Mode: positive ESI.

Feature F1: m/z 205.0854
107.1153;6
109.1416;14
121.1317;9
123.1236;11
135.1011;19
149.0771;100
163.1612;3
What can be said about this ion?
Composition C12H13O3+; not identified further. This scan alone may not settle the call. Much of the strong signal is not assigned to this ion. Elutes at 1738 s.

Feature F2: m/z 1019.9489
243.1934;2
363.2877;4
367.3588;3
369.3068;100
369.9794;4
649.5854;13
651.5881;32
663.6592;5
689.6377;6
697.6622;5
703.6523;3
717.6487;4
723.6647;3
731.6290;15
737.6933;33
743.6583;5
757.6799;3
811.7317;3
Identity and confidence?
Best ion formula, uncertain: C72H123O2+. This scan alone may not settle the call. Much of the strong signal is not assigned to this ion. Elutes at 1740 s.

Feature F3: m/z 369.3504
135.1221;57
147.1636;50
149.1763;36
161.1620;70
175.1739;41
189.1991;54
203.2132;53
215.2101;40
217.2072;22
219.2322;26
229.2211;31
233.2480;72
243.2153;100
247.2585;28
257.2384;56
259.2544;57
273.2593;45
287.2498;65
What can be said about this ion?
Best ion formula, uncertain: C27H45+. This scan alone may not settle the call. Much of the strong signal is not assigned to this ion. Elutes at 1742 s.

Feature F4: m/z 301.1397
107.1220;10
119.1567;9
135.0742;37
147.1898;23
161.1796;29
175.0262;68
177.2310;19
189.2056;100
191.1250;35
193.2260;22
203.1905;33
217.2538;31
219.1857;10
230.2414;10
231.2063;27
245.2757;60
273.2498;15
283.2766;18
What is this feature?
Best ion formula, uncertain: C16H22NaO4+. This scan alone may not settle the call. Elutes at 1746 s.

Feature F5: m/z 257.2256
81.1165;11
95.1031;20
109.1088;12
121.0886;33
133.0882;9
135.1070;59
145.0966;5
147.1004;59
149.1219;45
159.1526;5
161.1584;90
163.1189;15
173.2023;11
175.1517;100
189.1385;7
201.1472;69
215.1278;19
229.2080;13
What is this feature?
Composition C19H29+; not identified further. This scan alone may not settle the call. Much of the strong signal is not assigned to this ion. Elutes at 1746 s.

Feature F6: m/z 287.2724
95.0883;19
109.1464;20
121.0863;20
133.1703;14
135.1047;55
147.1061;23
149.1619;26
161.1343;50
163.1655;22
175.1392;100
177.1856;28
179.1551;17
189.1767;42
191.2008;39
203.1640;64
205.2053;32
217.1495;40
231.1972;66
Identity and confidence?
Composition C21H35+; not identified further. This scan alone may not settle the call. Much of the strong signal is not assigned to this ion. Elutes at 1747 s.

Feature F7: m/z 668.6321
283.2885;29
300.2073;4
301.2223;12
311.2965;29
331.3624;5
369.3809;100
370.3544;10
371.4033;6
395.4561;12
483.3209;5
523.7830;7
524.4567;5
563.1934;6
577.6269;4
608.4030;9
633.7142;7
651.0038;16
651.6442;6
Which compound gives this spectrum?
Best ion formula, uncertain: C45H82NO2+. This scan alone may not settle the call. Elutes at 1749 s.

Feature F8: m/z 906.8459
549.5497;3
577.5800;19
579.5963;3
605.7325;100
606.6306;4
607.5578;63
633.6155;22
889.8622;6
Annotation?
Best ion formula, uncertain: C57H112NO6+. Elutes at 1751 s.

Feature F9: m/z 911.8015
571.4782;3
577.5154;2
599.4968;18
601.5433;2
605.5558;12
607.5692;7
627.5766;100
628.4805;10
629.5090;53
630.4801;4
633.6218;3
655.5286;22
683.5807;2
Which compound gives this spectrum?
Composition C57H108NaO6+; not identified further. This scan alone may not settle the call. Elutes at 1752 s.

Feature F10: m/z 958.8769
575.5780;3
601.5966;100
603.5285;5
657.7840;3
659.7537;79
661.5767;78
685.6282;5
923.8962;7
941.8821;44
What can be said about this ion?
Composition C61H116NO6+; not identified further. Elutes at 1754 s.

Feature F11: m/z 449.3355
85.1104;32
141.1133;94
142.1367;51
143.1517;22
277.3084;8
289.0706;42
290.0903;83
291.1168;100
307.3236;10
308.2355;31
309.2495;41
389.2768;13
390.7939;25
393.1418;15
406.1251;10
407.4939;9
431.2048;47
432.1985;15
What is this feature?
Best ion formula, uncertain: C26H45N2O4+. This scan alone may not settle the call. Much of the strong signal is not assigned to this ion. Elutes at 1759 s.

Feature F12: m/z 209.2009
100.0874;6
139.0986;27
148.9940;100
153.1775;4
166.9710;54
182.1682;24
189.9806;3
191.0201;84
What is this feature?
Composition C13H25N2+; not identified further. This scan alone may not settle the call. Much of the strong signal is not assigned to this ion. Elutes at 1776 s.

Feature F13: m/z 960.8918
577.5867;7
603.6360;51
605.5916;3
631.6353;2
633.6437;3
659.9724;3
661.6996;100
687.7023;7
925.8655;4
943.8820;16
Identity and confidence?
Best ion formula, uncertain: C61H118NO6+. Elutes at 1793 s.

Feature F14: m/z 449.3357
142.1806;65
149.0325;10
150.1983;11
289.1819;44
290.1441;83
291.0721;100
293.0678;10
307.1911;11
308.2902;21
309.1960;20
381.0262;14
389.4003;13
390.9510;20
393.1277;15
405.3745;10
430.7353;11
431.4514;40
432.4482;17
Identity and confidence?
Best ion formula, uncertain: C26H45N2O4+. This scan alone may not settle the call. Much of the strong signal is not assigned to this ion. Elutes at 1802 s.

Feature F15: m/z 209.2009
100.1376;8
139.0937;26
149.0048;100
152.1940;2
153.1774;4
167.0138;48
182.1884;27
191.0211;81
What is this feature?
Reads as siloxane background ion. This scan alone may not settle the call. Elutes at 1836 s.

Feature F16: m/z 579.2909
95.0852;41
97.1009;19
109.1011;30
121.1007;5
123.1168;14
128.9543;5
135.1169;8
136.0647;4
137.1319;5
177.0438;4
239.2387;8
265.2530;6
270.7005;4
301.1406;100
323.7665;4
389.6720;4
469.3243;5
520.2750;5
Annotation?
Best ion formula, uncertain: C32H44NaO8+. Elutes at 1838 s.
Peak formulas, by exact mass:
  95.0852 = C7H11+
  97.1009 = C7H13+
  109.1011 = C8H13+
  121.1007 = C9H13+
  123.1168 = C9H15+
  135.1169 = C10H15+
  137.1319 = C10H17+
  265.2530 = C18H33O+
  301.1406 = C16H22NaO4+

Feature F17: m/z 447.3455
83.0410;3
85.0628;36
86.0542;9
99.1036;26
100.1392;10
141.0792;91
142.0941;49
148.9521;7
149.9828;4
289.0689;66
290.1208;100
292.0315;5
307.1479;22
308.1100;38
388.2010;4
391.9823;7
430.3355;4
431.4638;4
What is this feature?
Best ion formula, uncertain: C28H47O4+. Much of the strong signal is not assigned to this ion. Elutes at 1840 s.

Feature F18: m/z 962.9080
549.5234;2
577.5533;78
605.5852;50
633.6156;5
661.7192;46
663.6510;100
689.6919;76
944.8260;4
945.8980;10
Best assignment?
Composition C61H120NO6+; not identified further. Class: Glycerolipids. This scan alone may not settle the call. Elutes at 1852 s.
Peak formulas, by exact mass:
  577.5533 = C38H73O3+
  605.5852 = C40H77O3+
  633.6156 = C42H81O3+
  661.7192 = C46H93O+

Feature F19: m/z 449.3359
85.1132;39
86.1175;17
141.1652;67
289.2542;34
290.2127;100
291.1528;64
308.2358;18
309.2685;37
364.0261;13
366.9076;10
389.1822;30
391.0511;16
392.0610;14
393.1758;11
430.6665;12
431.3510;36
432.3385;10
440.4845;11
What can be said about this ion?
Best ion formula, uncertain: C26H45N2O4+. Elutes at 1855 s.

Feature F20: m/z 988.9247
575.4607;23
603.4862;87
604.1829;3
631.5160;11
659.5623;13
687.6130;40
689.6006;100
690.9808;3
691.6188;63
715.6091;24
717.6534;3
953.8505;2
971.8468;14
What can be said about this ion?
Best ion formula, uncertain: C63H122NO6+. Elutes at 1857 s.

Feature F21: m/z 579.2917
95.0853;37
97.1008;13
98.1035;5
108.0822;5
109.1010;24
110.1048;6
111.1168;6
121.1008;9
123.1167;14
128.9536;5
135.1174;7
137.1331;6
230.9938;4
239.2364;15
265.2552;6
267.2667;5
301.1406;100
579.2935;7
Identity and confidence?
Best ion formula, uncertain: C32H44NaO8+. Elutes at 1861 s.
Peak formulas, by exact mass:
  95.0853 = C7H11+
  97.1008 = C7H13+
  109.1010 = C8H13+
  111.1168 = C8H15+
  121.1008 = C9H13+
  123.1167 = C9H15+
  135.1174 = C10H15+
  137.1331 = C10H17+
  239.2364 = C16H31O+
  301.1406 = C16H22NaO4+
  579.2935 = precursor

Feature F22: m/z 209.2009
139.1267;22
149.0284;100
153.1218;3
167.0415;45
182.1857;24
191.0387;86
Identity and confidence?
Reads as siloxane background ion. This scan alone may not settle the call. Elutes at 1869 s.

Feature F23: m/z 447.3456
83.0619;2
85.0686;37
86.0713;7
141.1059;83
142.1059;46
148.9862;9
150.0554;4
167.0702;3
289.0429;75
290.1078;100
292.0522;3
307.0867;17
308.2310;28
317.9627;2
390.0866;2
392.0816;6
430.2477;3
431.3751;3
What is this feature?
Best ion formula, uncertain: C28H47O4+. This scan alone may not settle the call. Much of the strong signal is not assigned to this ion. Elutes at 1875 s.

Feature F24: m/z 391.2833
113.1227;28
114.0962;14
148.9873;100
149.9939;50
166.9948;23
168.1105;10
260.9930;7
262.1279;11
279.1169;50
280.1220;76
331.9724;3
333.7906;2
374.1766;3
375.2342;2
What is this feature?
Best ion formula, uncertain: C24H39O4+. This scan alone may not settle the call. Much of the strong signal is not assigned to this ion. Elutes at 1882 s.

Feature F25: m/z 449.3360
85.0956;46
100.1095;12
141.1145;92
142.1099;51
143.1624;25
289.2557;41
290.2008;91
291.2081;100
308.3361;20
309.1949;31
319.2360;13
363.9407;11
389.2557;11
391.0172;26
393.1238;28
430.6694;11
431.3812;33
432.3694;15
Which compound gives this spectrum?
Best ion formula, uncertain: C26H45N2O4+. This scan alone may not settle the call. Elutes at 1888 s.

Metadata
Source: Homo sapiens
Study design: Plasma lipidomics of two patient cohorts sampled before and one hour after an intervention: exercise treadmill testing or a planned myocardial infarction. Each patient serves as their own control.
This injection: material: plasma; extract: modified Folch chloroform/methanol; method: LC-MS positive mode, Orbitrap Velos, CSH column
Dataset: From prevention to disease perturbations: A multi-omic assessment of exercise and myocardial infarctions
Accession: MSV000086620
